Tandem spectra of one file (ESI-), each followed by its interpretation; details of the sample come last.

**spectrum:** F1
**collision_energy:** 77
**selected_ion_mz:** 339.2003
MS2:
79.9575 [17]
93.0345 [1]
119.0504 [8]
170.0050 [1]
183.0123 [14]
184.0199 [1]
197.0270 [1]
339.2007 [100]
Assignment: Probably not a sample metabolite as such: calcium adduct ion, CaC13H35N2O3S-. tR 0.8 min.

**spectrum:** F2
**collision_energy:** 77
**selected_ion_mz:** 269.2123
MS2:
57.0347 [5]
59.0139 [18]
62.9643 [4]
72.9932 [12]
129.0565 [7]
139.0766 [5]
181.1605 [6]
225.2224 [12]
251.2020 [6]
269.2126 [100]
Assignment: Precursor loses H2O to 251.2020, CO2 to 225.2224. Peaks explained: 251.2020 C16H27O2-, 225.2224 C15H29O-, 181.1605 C12H21O-, 129.0565 C6H9O3-, 72.9932 C2HO3-, 59.0139 C2H3O2-. Tentative composition C16H29O3-. May be an in-source fragment. The spectrum may be mixed. tR 0.9 min.

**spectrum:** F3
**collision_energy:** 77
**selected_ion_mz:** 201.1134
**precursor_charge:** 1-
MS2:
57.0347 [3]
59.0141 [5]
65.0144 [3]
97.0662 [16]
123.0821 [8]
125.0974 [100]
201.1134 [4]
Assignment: Peaks explained: 125.0974 C8H13O-, 97.0662 C6H9O-. [M-H]- of C10H18O4; best candidate, uncertain: COC(=O)CCCCCCCC(=O)O. tR 1.4 min.
Ranked candidates for C10H18O4 [M-H]-: COC(=O)CCCCCCCC(=O)O 68% | not listed 32%

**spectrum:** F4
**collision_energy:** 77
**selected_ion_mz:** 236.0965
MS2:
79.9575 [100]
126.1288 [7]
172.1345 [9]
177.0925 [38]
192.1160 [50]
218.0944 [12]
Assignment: Formula: undetermined. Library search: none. The spectrum may be mixed. tR 1.5 min.

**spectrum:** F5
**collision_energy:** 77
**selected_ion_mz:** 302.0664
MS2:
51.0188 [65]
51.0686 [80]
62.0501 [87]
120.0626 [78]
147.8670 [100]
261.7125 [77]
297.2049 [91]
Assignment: Tentative composition C10H13ClN5O4-. Some main peaks are unassigned, so the spectrum may be mixed. tR 2.2 min.

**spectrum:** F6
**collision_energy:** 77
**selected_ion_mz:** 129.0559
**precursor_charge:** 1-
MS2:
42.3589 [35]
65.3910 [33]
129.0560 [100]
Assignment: Ion formula C6H9O3-; adduct and structure open. A better scan would help confirm this. tR 2.7 min.

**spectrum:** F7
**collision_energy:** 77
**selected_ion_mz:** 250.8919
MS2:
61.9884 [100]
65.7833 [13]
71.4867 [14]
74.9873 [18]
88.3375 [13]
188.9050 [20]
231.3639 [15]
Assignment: Reads as inorganic or metal-containing ion. A better scan would help confirm this. tR 3.2 min.

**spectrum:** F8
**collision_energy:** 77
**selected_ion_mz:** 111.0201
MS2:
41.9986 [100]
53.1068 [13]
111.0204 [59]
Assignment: Ion formula C4H3N2O2-; adduct and structure open. A better scan would help confirm this. tR 3.8 min.

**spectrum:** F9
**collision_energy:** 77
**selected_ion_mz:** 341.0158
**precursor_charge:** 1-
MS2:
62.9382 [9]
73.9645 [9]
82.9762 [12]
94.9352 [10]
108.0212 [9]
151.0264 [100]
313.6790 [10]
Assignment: Tentative formulas, best first: C14H13O6S2- (score 0.12, explains 35%). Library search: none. tR 3.9 min.

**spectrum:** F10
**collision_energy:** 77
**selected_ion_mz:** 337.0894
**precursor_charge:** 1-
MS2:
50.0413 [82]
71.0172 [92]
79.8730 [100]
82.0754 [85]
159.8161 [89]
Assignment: Tentative composition C11H17N2O10-. Some main peaks are unassigned, so the spectrum may be mixed. tR 4.4 min.

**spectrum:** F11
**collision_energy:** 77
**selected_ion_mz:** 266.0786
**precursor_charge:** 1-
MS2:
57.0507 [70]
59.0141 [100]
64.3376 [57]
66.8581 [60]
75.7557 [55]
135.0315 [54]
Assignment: Tentative composition C11H12N3O5-. Some main peaks are unassigned, so the spectrum may be mixed. tR 4.5 min.

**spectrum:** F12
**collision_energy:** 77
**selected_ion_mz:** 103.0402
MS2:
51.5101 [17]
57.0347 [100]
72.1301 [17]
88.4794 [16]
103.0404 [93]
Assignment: Precursor loses CH2O2 to 57.0347. Ion formula C4H7O3-; adduct and structure open. A better scan would help confirm this. tR 4.8 min.

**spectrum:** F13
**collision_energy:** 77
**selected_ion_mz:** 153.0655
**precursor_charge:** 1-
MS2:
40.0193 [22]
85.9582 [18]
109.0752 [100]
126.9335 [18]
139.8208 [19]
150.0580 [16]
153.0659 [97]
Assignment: Precursor loses CO2 to 109.0752. Formula: undetermined. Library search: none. tR 4.9 min.

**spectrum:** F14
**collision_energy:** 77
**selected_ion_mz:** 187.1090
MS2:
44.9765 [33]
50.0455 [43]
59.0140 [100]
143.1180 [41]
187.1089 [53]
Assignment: Ion C8H15N2O3-, likely [M-H]- of C8H16N2O3; structure open. tR 6.0 min.

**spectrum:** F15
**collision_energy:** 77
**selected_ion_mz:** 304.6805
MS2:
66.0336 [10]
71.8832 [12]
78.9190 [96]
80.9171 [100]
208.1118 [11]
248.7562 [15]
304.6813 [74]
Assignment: Reads as inorganic or metal-containing ion. tR 6.2 min.

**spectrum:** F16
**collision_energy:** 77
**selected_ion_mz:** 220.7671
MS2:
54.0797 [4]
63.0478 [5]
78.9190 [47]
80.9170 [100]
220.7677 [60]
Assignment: Reads as inorganic or metal-containing ion. The spectrum may be mixed. tR 6.2 min.

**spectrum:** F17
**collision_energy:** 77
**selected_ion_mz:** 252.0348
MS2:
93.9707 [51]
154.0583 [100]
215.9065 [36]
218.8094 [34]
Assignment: Reads as inorganic or metal-containing ion. tR 6.3 min.

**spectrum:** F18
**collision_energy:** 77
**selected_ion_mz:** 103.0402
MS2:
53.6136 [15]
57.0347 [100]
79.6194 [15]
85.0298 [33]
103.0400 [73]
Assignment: Precursor loses H2O to 85.0298, CH2O2 to 57.0347. Main product ions: 85.0298 C4H5O2-, 57.0347 C3H5O-. Ion formula C4H7O3-; adduct and structure open. tR 7.0 min.

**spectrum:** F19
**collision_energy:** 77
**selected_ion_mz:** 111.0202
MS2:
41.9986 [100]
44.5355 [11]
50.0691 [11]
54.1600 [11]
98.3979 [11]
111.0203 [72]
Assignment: Ion formula C4H3N2O2-; adduct and structure open. A better scan would help confirm this. tR 7.1 min.

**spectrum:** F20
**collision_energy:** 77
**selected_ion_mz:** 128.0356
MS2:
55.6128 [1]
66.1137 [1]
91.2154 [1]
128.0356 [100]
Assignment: Ion formula C5H6NO3-; adduct and structure open. A better scan would help confirm this. tR 7.5 min.

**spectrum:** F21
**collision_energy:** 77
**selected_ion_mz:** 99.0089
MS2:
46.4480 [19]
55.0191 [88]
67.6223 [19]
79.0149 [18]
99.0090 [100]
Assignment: Precursor loses CO2 to 55.0191. Ion formula C4H3O3-; adduct and structure open. May be an in-source fragment. tR 7.9 min.

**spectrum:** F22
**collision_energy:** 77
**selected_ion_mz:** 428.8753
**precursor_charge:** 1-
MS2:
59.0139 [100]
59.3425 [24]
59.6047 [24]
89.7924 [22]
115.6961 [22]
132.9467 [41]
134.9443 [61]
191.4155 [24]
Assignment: Tentative composition C16H6BrCl2O5-. The selected precursor is its M+2 isotope peak. tR 8.1 min.

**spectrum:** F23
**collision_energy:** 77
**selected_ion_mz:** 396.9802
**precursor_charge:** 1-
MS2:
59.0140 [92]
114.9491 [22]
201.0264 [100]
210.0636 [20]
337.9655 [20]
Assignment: Formula: undetermined. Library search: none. tR 8.1 min.

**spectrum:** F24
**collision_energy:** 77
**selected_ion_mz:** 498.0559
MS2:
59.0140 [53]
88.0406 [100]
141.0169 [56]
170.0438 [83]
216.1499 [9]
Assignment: Formula: undetermined. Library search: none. tR 9.0 min.

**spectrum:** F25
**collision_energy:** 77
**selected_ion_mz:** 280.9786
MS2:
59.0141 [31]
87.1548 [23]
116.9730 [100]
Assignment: Probably not a sample metabolite as such: salt cluster ion, C6H9O6ClNa3-. The spectrum may be mixed. tR 9.1 min.

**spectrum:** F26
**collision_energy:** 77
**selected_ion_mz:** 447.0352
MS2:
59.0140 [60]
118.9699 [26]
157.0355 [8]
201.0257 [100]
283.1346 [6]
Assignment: Tentative formulas, best first: C17H12N4O9P- (score 0.49, explains 91%); C16H16O13P- (score 0.13, explains 91%). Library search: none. tR 9.1 min.

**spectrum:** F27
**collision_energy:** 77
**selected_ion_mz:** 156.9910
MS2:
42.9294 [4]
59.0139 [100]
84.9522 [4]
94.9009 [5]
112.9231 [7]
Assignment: Precursor loses H3PO4 to 59.0139. Formula: undetermined. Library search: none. tR 9.2 min.

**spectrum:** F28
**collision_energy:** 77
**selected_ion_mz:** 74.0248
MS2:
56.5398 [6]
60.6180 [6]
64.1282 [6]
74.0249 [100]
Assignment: Tentative composition C2H4NO2-. May be an in-source fragment. tR 9.8 min.

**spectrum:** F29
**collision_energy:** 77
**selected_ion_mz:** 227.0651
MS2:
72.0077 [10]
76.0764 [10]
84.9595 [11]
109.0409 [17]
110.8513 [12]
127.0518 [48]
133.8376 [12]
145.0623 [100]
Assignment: Formula: undetermined. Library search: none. tR 9.9 min.

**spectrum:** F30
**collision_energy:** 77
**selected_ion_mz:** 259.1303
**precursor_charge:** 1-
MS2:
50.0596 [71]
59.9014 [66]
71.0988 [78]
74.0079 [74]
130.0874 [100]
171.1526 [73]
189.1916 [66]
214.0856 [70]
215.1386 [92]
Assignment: Precursor loses C5H7NO3 to 130.0874. Tentative composition C11H19N2O5-. Some main peaks are unassigned, so the spectrum may be mixed. tR 10.3 min.

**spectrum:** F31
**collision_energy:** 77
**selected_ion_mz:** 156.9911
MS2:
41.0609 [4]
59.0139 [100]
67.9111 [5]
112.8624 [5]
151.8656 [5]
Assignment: Precursor loses H3PO4 to 59.0139. Formula: undetermined. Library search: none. tR 10.3 min.

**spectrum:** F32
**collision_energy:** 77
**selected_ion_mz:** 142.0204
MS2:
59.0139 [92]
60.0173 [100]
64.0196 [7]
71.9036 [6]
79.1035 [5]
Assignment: Formula: undetermined. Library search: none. tR 10.3 min.

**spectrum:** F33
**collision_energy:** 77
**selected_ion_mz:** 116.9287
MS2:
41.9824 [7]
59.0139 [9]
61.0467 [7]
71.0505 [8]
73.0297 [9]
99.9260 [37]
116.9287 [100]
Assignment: Formula: undetermined. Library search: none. The spectrum may be mixed. tR 10.4 min.

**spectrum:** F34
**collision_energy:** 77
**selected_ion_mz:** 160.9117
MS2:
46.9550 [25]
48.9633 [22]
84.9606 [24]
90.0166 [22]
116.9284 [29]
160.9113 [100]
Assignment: Reads as inorganic or metal-containing ion. tR 11.3 min.

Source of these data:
Sample origin: Escherichia coli
MS platform: Thermo Orbitrap Exploris 240
Material: bacterial cell pellet
Dose: 4x MIC
Strain: clinical isolate
Time: 2 h
Study: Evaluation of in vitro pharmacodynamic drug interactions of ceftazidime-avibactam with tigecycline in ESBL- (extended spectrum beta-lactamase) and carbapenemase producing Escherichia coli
